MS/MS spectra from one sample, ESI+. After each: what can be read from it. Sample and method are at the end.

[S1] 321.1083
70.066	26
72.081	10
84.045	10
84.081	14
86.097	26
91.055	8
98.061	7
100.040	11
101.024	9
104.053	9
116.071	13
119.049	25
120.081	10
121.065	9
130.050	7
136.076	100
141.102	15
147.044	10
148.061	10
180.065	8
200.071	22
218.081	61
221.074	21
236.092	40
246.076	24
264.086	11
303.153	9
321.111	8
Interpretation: Mass differences fit C2H5NO2 to 246.076. Tentative formulas, best first: C15H17N2O6+ (score 0.58, explains 92%). Top candidate: [M+H]+ of C15H16N2O6. Under C15H17N2O6+: fragment formulas: 264.086 C13H14NO5+, 246.076 C13H12NO4+, 236.092 C12H14NO4+, 218.081 C12H12NO3+, 200.071 C12H10NO2+, 180.065 C9H10NO3+, 148.061 C5H10NO4+, 147.044 C9H7O2+, 141.102 C7H13N2O+, 136.076 C8H10NO+, 130.050 C5H8NO3+, 121.065 C8H9O+, 120.081 C8H10N+, 119.049 C8H7O+, 116.071 C5H10NO2+, 101.024 C4H5O3+, 100.040 C4H6NO2+, 98.061 C5H8NO+, 91.055 C7H7+, 86.097 C5H12N+, 84.081 C5H10N+, 84.045 C4H6NO+, 72.081 C4H10N+, 70.066 C4H8N+. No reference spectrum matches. Eluted at 8.4 min.

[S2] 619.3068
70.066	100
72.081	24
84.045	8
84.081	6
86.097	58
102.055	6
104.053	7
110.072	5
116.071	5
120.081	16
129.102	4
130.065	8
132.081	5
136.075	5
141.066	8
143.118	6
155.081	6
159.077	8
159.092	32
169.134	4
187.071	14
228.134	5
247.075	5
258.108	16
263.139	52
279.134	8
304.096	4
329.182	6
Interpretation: Tentative composition C29H43N6O9+. This scan alone may not settle the call. Eluted at 8.2 min.
Annotated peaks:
70.066 C4H8N+
72.081 C4H10N+
84.045 C4H6NO+
84.081 C5H10N+
86.097 C5H12N+
102.055 C4H8NO2+
110.072 C5H8N3+
116.071 C5H10NO2+
120.081 C8H10N+
129.102 C6H13N2O+
130.065 C9H8N+
132.081 C9H10N+
136.075 C8H10NO+
141.066 C6H9N2O2+
143.118 C7H15N2O+
155.081 C7H11N2O2+
159.077 C6H11N2O3+
159.092 C10H11N2+
169.134 C9H17N2O+
187.071 C7H11N2O4+
228.134 C10H18N3O3+
258.108 C8H14N6O4+•
263.139 C14H19N2O3+
279.134 C14H19N2O4+

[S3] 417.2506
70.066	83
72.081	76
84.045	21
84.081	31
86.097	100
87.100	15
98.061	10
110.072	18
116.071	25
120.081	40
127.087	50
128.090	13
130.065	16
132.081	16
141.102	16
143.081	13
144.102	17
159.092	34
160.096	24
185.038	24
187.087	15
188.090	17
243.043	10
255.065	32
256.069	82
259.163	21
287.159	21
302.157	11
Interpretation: Tentative composition C22H33N4O4+. The call may need more than this one scan. Eluted at 8.4 min.
Annotated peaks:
70.066 C4H8N+
72.081 C4H10N+
84.045 C4H6NO+
84.081 C5H10N+
86.097 C5H12N+
98.061 C5H8NO+
110.072 C5H8N3+
116.071 C5H10NO2+
120.081 C8H10N+
127.087 C6H11N2O+
130.065 C9H8N+
132.081 C9H10N+
141.102 C7H13N2O+
143.081 C6H11N2O2+
144.102 C7H14NO2+
159.092 C10H11N2+
187.087 C11H11N2O+
Possible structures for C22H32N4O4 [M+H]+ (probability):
CCC(C)C(NC(=O)C(NC(=O)C(N)Cc1c[nH]c2ccccc12)C(C)C)C(=O)O, p=17%
CC(C)CC(NC(=O)C(NC(=O)C(N)Cc1c[nH]c2ccccc12)C(C)C)C(=O)O, p=7%
other, p=76%

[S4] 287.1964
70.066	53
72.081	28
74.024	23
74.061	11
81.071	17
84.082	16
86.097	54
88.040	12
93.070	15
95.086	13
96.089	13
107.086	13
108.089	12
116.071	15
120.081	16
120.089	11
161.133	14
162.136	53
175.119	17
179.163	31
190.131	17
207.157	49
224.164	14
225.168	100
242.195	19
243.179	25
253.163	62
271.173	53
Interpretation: By mass alone: 161.133 C12H17+, 116.071 C5H10NO2+, 107.086 C8H11+, 95.086 C7H11+, 93.070 C7H9+, 88.040 C3H6NO2+, 86.097 C5H12N+, 84.082 C5H10N+, 81.071 C6H9+, 74.061 C3H8NO+, 74.024 C2H4NO2+, 72.081 C4H10N+, 70.066 C4H8N+. Formula: undetermined. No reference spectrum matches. Eluted at 8.2 min.

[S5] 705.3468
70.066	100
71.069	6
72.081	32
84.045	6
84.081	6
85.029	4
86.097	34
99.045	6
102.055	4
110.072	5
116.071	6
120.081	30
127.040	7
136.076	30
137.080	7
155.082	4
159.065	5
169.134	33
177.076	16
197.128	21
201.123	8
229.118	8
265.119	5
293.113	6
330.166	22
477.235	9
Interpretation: By mass alone: 169.134 C9H17N2O+, 159.065 C7H11O4+, 136.076 C8H10NO+, 127.040 C6H7O3+, 120.081 C8H10N+, 116.071 C5H10NO2+, 110.072 C5H8N3+, 99.045 C5H7O2+, 86.097 C5H12N+, 84.081 C5H10N+, 84.045 C4H6NO+, 72.081 C4H10N+, 70.066 C4H8N+. Formula: undetermined. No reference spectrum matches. Eluted at 8.2 min.

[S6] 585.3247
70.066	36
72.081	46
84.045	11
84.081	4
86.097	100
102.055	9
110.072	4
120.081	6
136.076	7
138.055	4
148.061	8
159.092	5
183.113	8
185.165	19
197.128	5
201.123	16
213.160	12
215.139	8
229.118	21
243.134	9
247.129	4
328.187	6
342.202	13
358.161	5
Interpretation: Tentative composition C26H45N6O9+. This ion alone may not settle the call. Eluted at 8.1 min.
Annotated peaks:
70.066 C4H8N+
72.081 C4H10N+
84.045 C4H6NO+
84.081 C5H10N+
86.097 C5H12N+
102.055 C4H8NO2+
110.072 C5H8N3+
120.081 C8H10N+
136.076 C8H10NO+
138.055 C7H8NO2+
148.061 C5H10NO4+
159.092 C10H11N2+
183.113 C9H15N2O2+
185.165 C10H21N2O+
197.128 C10H17N2O2+
201.123 C9H17N2O3+
213.160 C11H21N2O2+
215.139 C10H19N2O3+
229.118 C10H17N2O4+
243.134 C11H19N2O4+
247.129 C10H19N2O5+
328.187 C15H26N3O5+
342.202 C16H28N3O5+
358.161 C15H24N3O7+

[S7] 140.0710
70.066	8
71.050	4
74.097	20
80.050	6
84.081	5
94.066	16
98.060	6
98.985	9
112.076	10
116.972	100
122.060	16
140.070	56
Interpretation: Ion formula C7H10NO2+; adduct and structure open. Some main peaks are unassigned, so the spectrum may be mixed. Eluted at 8.5 min.

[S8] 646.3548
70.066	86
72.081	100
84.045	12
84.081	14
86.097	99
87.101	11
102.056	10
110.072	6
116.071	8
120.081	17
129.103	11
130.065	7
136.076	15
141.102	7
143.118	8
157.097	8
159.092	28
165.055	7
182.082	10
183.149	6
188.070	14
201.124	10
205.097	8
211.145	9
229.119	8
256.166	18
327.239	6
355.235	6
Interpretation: By mass alone: 159.092 C10H11N2+, 157.097 C7H13N2O2+, 143.118 C7H15N2O+, 141.102 C7H13N2O+, 136.076 C8H10NO+, 130.065 C9H8N+, 129.103 C6H13N2O+, 120.081 C8H10N+, 116.071 C5H10NO2+, 110.072 C5H8N3+, 102.056 C4H8NO2+, 86.097 C5H12N+, 84.081 C5H10N+, 84.045 C4H6NO+, 72.081 C4H10N+. Formula: undetermined. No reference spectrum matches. Eluted at 8.3 min.

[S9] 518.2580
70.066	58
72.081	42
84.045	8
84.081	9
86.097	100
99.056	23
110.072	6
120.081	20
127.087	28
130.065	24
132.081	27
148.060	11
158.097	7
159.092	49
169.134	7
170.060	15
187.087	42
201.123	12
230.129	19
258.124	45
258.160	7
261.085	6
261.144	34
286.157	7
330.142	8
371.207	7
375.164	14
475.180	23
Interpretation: By mass alone: 169.134 C9H17N2O+, 159.092 C10H11N2+, 158.097 C11H12N+, 132.081 C9H10N+, 130.065 C9H8N+, 127.087 C6H11N2O+, 120.081 C8H10N+, 110.072 C5H8N3+, 99.056 C4H7N2O+, 86.097 C5H12N+, 84.081 C5H10N+, 84.045 C4H6NO+, 72.081 C4H10N+. Formula: undetermined. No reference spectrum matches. Eluted at 8.2 min.

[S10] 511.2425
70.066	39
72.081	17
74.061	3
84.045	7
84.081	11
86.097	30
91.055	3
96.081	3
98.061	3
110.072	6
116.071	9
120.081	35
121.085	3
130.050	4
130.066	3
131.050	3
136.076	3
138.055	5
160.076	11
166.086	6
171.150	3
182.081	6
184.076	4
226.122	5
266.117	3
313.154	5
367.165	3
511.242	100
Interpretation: By mass alone: 171.150 C9H19N2O+, 136.076 C8H10NO+, 130.066 C9H8N+, 130.050 C5H8NO3+, 120.081 C8H10N+, 116.071 C5H10NO2+, 110.072 C5H8N3+, 98.061 C5H8NO+, 96.081 C6H10N+, 91.055 C7H7+, 86.097 C5H12N+, 84.081 C5H10N+, 84.045 C4H6NO+, 72.081 C4H10N+, 70.066 C4H8N+. Formula: undetermined. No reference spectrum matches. Eluted at 8.6 min.

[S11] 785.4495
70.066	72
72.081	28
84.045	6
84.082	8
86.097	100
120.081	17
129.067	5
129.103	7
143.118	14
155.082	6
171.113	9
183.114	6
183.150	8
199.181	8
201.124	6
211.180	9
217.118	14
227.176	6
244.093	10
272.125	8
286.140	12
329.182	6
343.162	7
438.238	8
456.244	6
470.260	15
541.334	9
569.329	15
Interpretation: By mass alone: 155.082 C7H11N2O2+, 143.118 C7H15N2O+, 129.103 C6H13N2O+, 129.067 C5H9N2O2+, 120.081 C8H10N+, 86.097 C5H12N+, 72.081 C4H10N+, 70.066 C4H8N+. Formula: undetermined. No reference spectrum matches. Eluted at 8.2 min.

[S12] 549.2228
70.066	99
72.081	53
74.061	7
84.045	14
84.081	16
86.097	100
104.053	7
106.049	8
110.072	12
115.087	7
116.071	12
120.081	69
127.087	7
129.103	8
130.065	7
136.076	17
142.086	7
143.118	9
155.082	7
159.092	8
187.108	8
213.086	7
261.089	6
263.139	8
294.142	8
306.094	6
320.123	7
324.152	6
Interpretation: By mass alone: 159.092 C10H11N2+, 155.082 C7H11N2O2+, 143.118 C7H15N2O+, 136.076 C8H10NO+, 130.065 C9H8N+, 129.103 C6H13N2O+, 127.087 C6H11N2O+, 120.081 C8H10N+, 116.071 C5H10NO2+, 115.087 C5H11N2O+, 110.072 C5H8N3+, 86.097 C5H12N+, 84.081 C5H10N+, 84.045 C4H6NO+, 74.061 C3H8NO+, 72.081 C4H10N+, 70.066 C4H8N+. Formula: undetermined. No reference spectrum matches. Eluted at 8.2 min.

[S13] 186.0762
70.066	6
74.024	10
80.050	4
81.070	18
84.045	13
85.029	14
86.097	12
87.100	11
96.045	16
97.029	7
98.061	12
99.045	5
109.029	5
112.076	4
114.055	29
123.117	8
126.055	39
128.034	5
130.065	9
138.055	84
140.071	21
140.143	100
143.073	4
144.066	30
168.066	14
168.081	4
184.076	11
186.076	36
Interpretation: Ion C8H12NO4+, likely [M+H-2H2O]+ of C8H15NO6; structure open. Eluted at 8.1 min.
Annotated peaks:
70.066 C4H8N+ (C4H4O4 lost)
74.024 C2H4NO2+ (C6H8O2 lost)
80.050 C5H6N+ (C3H6O4 lost)
81.070 C6H9+ (C2H3NO4 lost)
84.045 C4H6NO+ (C4H6O3 lost)
85.029 C4H5O2+ (C4H7NO2 lost)
86.097 C5H12N+ (C3O4 lost)
96.045 C5H6NO+ (C3H6O3 lost)
97.029 C5H5O2+ (C3H7NO2 lost)
98.061 C5H8NO+ (C3H4O3 lost)
99.045 C5H7O2+ (C3H5NO2 lost)
109.029 C6H5O2+ (C2H7NO2 lost)
112.076 C6H10NO+ (C2H2O3 lost)
114.055 C5H8NO2+ (C3H4O2 lost)
126.055 C6H8NO2+ (C2H4O2 lost)
128.034 C5H6NO3+ (C3H6O lost)
138.055 C7H8NO2+ (CH4O2 lost)
140.071 C7H10NO2+ (CH2O2 lost)
144.066 C6H10NO3+ (C2H2O lost)
168.066 C8H10NO3+ (H2O lost)
186.076 C8H12NO4+ (precursor)
Possible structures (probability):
N-acetylglucosamine, CC(=O)NC1C(O)OC(CO)C(O)C1O as [M+H-2H2O]+, p=23%
N-Acetyl-D-Mannosamine, CC(=O)NC(C=O)C(O)C(O)C(O)CO as [M+H-2H2O]+, p=18%
CC(=O)NC1C2OCC(O2)C(O)C1O as [M+H-H2O]+, p=6%
2-Acetamidoglucal, CC(=O)NC1=COC(CO)C(O)C1O as [M+H-H2O]+, p=3%
other, p=50%

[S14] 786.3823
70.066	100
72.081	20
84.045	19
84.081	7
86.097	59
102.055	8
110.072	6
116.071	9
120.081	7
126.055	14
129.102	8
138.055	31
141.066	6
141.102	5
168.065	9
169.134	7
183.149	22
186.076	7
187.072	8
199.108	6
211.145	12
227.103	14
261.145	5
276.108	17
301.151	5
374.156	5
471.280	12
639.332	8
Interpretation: By mass alone: 169.134 C9H17N2O+, 141.066 C6H9N2O2+, 138.055 C7H8NO2+, 129.102 C6H13N2O+, 126.055 C6H8NO2+, 120.081 C8H10N+, 116.071 C5H10NO2+, 110.072 C5H8N3+, 102.055 C4H8NO2+, 86.097 C5H12N+, 84.081 C5H10N+, 84.045 C4H6NO+, 72.081 C4H10N+, 70.066 C4H8N+. Formula: undetermined. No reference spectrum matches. Eluted at 8.2 min.

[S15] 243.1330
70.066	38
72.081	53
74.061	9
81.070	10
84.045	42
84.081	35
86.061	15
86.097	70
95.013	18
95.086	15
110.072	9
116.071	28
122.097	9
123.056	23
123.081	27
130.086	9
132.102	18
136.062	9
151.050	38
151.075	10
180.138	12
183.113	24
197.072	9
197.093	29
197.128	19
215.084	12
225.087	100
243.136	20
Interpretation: Tentative composition C11H19N2O4+. This scan alone may not settle the call. Eluted at 8.4 min.
Annotated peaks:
70.066 C4H8N+ (C7H11NO4 lost)
72.081 C4H10N+ (C7H9NO4 lost)
74.061 C3H8NO+ (C8H11NO3 lost)
81.070 C6H9+ (C5H10N2O4 lost)
84.045 C4H6NO+ (C7H13NO3 lost)
84.081 C5H10N+ (C6H9NO4 lost)
86.061 C4H8NO+ (C7H11NO3 lost)
86.097 C5H12N+ (C6H7NO4 lost)
95.013 C5H3O2+ (C6H16N2O2 lost)
95.086 C7H11+ (C4H8N2O4 lost)
116.071 C5H10NO2+ (C6H9NO2 lost)
122.097 C8H12N+ (C3H7NO4 lost)
123.056 C6H7N2O+ (C5H12O3 lost)
123.081 C8H11O+ (C3H8N2O3 lost)
130.086 C6H12NO2+ (C5H7NO2 lost)
132.102 C6H14NO2+ (C5H5NO2 lost)
136.062 C4H10NO4+ (C7H9N lost)
151.075 C9H11O2+ (C2H8N2O2 lost)
183.113 C9H15N2O2+ (C2H4O2 lost)
197.093 C9H13N2O3+ (C2H6O lost)
197.128 C10H17N2O2+ (CH2O2 lost)
243.136 C11H19N2O4+ (precursor)

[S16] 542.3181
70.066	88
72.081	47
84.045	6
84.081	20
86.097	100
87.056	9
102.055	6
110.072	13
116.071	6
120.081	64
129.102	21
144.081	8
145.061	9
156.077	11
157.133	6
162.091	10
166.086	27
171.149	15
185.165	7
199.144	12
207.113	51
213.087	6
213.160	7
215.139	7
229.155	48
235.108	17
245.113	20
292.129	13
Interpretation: Tentative composition C25H44N5O8+. Eluted at 8.2 min.
Annotated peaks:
70.066 C4H8N+
72.081 C4H10N+
84.045 C4H6NO+
84.081 C5H10N+
86.097 C5H12N+
87.056 C3H7N2O+
102.055 C4H8NO2+
110.072 C5H8N3+
116.071 C5H10NO2+
120.081 C8H10N+
129.102 C6H13N2O+
144.081 C10H10N+
145.061 C5H9N2O3+
156.077 C6H10N3O2+
157.133 C8H17N2O+
162.091 C10H12NO+
166.086 C9H12NO2+
171.149 C9H19N2O+
185.165 C10H21N2O+
199.144 C10H19N2O2+
207.113 C11H15N2O2+
213.087 C9H13N2O4+
213.160 C11H21N2O2+
215.139 C10H19N2O3+
229.155 C11H21N2O3+
235.108 C12H15N2O3+
245.113 C10H17N2O5+
292.129 C14H18N3O4+

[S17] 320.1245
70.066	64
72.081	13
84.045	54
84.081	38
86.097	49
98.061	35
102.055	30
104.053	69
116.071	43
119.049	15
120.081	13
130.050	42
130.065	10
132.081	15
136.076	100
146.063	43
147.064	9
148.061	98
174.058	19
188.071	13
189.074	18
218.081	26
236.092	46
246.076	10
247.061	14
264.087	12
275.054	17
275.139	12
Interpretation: Tentative composition C15H18N3O5+. This scan alone may not settle the call. Eluted at 8.4 min.
Annotated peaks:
70.066 C4H8N+
72.081 C4H10N+
84.045 C4H6NO+
84.081 C5H10N+
86.097 C5H12N+
98.061 C5H8NO+
102.055 C4H8NO2+
116.071 C5H10NO2+
119.049 C8H7O+
120.081 C8H10N+
130.050 C5H8NO3+ (C10H10N2O2 lost)
130.065 C9H8N+ (C6H10N2O5 lost)
132.081 C9H10N+ (C6H8N2O5 lost)
136.076 C8H10NO+ (C7H8N2O4 lost)
148.061 C5H10NO4+ (C10H8N2O lost)
188.071 C11H10NO2+ (C4H8N2O3 lost)
218.081 C12H12NO3+ (C3H6N2O2 lost)
236.092 C12H14NO4+ (C3H4N2O lost)
246.076 C13H12NO4+ (C2H6N2O lost)
247.061 C13H11O5+ (C2H7N3 lost)
264.087 C13H14NO5+ (C2H4N2 lost)

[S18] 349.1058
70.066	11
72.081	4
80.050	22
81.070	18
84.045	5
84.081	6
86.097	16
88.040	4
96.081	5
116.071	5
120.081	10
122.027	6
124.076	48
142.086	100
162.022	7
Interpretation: By mass alone: 142.086 C7H12NO2+, 124.076 C7H10NO+, 120.081 C8H10N+, 86.097 C5H12N+, 84.081 C5H10N+, 81.070 C6H9+, 80.050 C5H6N+, 70.066 C4H8N+. Tentative formulas, best first: C13H21N2O7S+ (score 0.33, explains 97%). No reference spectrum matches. Eluted at 8.6 min.

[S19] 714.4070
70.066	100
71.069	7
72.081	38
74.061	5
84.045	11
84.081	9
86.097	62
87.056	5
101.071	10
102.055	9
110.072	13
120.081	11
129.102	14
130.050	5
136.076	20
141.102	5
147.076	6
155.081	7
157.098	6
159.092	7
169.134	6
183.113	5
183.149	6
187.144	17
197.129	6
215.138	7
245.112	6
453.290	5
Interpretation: By mass alone: 169.134 C9H17N2O+, 159.092 C10H11N2+, 157.098 C7H13N2O2+, 147.076 C5H11N2O3+, 136.076 C8H10NO+, 129.102 C6H13N2O+, 120.081 C8H10N+, 110.072 C5H8N3+, 102.055 C4H8NO2+, 101.071 C4H9N2O+, 87.056 C3H7N2O+, 86.097 C5H12N+, 84.081 C5H10N+, 84.045 C4H6NO+, 74.061 C3H8NO+, 72.081 C4H10N+, 70.066 C4H8N+. Formula: undetermined. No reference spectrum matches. Eluted at 8.1 min.

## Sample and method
Sample origin: Streptomyces clavuligerus
Instrument: Q Exactive
Study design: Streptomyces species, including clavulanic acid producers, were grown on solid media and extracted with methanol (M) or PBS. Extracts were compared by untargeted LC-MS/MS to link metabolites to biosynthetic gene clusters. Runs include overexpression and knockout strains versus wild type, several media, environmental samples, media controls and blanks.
Sample metadata: extract: methanol; genotype: nocE overexpression
Title: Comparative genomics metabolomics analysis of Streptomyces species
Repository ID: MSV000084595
